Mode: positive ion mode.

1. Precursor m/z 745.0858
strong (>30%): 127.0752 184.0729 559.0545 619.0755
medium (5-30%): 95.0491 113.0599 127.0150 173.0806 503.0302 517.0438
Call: Low-mass fragments fit 113.0599 C6H9O2+, 95.0491 C6H7O+. Eluted at 962 s.

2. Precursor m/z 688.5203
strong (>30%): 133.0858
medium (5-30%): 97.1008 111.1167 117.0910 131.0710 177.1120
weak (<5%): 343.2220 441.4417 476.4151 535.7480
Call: Tentatively CCCCCCCCCCCCOCCOCCOCCOCCOCCOCCOCCOCCOCCOCCOCCO or a related isomer (C34H70O12, [M+NH4]+). Likely class: Organooxygen compounds. Eluted at 963 s.
Peak assignments: m/z 177.1120 C8H17O4+; m/z 133.0858 C6H13O3+; m/z 131.0710 C6H11O3+; m/z 117.0910 C6H13O2+; m/z 111.1167 C8H15+; m/z 97.1008 C7H13+
Structure candidates for C34H70O12 [M+NH4]+, most likely first: CCCCCCCCCCCCOCCOCCOCCOCCOCCOCCOCCOCCOCCOCCOCCO (67%); not listed (33%)

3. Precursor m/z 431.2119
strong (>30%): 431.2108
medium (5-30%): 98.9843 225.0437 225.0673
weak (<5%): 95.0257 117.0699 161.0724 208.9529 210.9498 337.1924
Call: Low-mass fragments fit 117.0699 C9H9+. Eluted at 976 s.

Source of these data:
Sample origin: Homo sapiens
Acquired on: LTQ Orbitrap Velos
Study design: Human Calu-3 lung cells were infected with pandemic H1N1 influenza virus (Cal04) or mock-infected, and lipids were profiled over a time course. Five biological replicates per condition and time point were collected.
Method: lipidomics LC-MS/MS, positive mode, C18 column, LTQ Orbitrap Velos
Time: 12 h
Treatment: mock infection
Extract: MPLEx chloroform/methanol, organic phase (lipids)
Material: cultured lung cells, lipid extract
Strain: Calu-3
Study: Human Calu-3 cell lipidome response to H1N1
